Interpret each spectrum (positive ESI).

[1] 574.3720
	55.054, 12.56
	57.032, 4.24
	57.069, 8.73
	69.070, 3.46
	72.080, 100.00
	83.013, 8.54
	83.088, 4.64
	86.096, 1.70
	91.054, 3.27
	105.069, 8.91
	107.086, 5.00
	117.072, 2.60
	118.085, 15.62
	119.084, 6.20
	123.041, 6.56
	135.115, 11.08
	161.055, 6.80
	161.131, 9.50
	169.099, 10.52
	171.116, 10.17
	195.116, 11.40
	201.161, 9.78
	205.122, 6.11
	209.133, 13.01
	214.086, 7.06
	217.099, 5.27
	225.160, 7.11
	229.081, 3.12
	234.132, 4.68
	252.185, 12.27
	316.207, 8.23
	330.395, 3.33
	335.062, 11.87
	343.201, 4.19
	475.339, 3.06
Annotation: By mass alone: 118.085 C5H12NO2+, 107.086 C8H11+, 83.013 C4H3O2+, 72.080 C4H10N+, 55.054 C4H7+. No confident formula. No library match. tR 5.5 min.

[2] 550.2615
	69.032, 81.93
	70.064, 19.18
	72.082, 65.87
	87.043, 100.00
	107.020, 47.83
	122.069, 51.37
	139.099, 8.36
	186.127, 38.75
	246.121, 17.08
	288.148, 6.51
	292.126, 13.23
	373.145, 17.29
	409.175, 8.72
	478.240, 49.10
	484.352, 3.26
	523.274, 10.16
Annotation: By mass alone: 87.043 C4H7O2+, 72.082 C4H10N+. Formula candidates: C26H41NNaO10+ (score 0.21, explains 85%). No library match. tR 5.5 min.

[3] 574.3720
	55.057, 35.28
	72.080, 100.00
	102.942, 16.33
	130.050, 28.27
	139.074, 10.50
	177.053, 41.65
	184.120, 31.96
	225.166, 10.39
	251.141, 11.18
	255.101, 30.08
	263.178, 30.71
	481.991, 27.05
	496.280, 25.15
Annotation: By mass alone: 130.050 C5H8NO3+, 72.080 C4H10N+. No confident formula. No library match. tR 5.5 min.

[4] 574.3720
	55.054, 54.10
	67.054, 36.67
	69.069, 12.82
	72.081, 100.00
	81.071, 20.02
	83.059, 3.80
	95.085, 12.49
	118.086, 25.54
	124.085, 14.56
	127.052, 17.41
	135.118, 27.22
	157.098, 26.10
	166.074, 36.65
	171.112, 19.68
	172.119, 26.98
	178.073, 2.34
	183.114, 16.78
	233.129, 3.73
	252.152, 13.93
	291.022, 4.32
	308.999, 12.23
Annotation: By mass alone: 135.118 C10H15+, 118.086 C5H12NO2+, 95.085 C7H11+, 81.071 C6H9+, 72.081 C4H10N+, 69.069 C5H9+, 67.054 C5H7+, 55.054 C4H7+. No confident formula. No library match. tR 5.5 min.

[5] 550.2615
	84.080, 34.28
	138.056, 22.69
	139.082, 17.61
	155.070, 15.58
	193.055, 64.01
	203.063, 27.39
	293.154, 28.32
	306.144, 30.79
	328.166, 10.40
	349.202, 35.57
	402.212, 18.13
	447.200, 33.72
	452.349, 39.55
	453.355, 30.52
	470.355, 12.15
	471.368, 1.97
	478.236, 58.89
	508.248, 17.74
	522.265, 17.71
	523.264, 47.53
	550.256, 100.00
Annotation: Mass differences fit CO to 522.265. By mass alone: 138.056 C7H8NO2+. No confident formula. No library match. tR 5.5 min.

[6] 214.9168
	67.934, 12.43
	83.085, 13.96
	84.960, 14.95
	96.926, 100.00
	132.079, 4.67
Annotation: Reads as inorganic or metal-containing ion. Confidence 0.65. tR 5.5 min.

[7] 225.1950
	55.054, 100.00 <C4H7+>
	56.049, 13.83 <C3H6N+>
	57.068, 5.46
	61.038, 53.86
	83.085, 15.93 <C6H11+ (*C1CCCCC1)>
	125.015, 8.61
	157.062, 10.48
	179.062, 36.30
	197.041, 2.23
Annotation: [M+H]+ of C13H24N2O: Dicyclohexylurea, O=C(NC1CCCCC1)NC1CCCCC1. Class: Organic carbonic acids and derivatives. This scan alone may not settle the call. Confidence 0.92. tR 5.6 min.
Chance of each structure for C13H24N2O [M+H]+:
- Dicyclohexylurea, O=C(NC1CCCCC1)NC1CCCCC1 (0.92)
- something else (0.08)

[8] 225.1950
	55.055, 100.00 <C4H7+>
	58.960, 6.74
	61.041, 9.89
	112.900, 4.14
	118.936, 9.58
	168.080, 14.87
	192.068, 25.27
Annotation: Tentatively Dicyclohexylurea, O=C(NC1CCCCC1)NC1CCCCC1 (C13H24N2O, [M+H]+). Confidence 0.56. tR 5.7 min.
Chance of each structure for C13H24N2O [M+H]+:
- Dicyclohexylurea, O=C(NC1CCCCC1)NC1CCCCC1 (0.56)
- something else (0.44)

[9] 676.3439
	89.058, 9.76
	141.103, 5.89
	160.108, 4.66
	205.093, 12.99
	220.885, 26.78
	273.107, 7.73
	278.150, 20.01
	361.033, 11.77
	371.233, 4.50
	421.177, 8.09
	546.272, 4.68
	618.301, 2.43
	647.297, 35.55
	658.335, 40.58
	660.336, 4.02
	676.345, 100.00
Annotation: Mass differences fit H2O to 658.335. By mass alone: 141.103 C7H13N2O+. No confident formula. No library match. tR 5.7 min.

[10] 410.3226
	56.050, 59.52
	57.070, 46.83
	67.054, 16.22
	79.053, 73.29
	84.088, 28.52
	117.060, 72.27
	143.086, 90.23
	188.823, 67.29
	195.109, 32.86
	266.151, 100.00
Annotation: By mass alone: 143.086 C11H11+, 67.054 C5H7+, 57.070 C4H9+, 56.050 C3H6N+. No confident formula. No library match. tR 5.8 min.

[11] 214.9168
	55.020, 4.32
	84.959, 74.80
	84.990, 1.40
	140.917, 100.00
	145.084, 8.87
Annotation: Tentative composition C3H2Cl2N2O3P+. Confidence 0.90. tR 5.8 min.

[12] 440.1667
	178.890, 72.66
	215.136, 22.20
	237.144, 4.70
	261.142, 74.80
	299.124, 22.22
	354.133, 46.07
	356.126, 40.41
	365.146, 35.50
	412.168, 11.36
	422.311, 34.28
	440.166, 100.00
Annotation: Tentative composition C20H22N7O5+. This scan alone may not settle the call. tR 5.8 min.

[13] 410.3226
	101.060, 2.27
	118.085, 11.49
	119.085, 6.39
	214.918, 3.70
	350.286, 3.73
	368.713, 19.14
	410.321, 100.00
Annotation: By mass alone: 119.085 C9H11+, 118.085 C5H12NO2+, 101.060 C5H9O2+. No confident formula. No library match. tR 5.8 min.

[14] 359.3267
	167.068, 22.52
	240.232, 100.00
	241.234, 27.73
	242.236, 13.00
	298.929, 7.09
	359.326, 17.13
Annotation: Formula candidates: C20H43N2O3+ (score 0.11, explains 52%). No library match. tR 5.9 min.

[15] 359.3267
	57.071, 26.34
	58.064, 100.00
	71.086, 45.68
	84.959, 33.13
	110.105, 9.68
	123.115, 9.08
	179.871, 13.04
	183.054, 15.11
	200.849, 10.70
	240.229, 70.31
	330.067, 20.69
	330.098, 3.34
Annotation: By mass alone: 71.086 C5H11+, 58.064 C3H8N+, 57.071 C4H9+. No confident formula. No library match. tR 5.9 min.

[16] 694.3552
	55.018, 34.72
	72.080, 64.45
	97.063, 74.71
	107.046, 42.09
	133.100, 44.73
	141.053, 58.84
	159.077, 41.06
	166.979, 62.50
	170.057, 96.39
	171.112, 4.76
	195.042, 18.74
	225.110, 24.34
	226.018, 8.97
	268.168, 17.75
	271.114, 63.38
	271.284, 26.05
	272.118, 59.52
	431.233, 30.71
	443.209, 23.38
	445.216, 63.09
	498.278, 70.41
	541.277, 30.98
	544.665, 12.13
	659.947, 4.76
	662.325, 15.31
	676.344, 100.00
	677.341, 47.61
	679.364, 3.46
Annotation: Mass differences fit H2O to 676.344. By mass alone: 55.018 C3H3O+. No confident formula. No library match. tR 5.9 min.

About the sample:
Listed for the study as a whole: Tolypocladium inflatum, Tolypocladium geodes, Tolypocladium cylindrosporum, Tolypocladium tundrense
Acquired on: 6545 Q-TOF LC/MS
Preparation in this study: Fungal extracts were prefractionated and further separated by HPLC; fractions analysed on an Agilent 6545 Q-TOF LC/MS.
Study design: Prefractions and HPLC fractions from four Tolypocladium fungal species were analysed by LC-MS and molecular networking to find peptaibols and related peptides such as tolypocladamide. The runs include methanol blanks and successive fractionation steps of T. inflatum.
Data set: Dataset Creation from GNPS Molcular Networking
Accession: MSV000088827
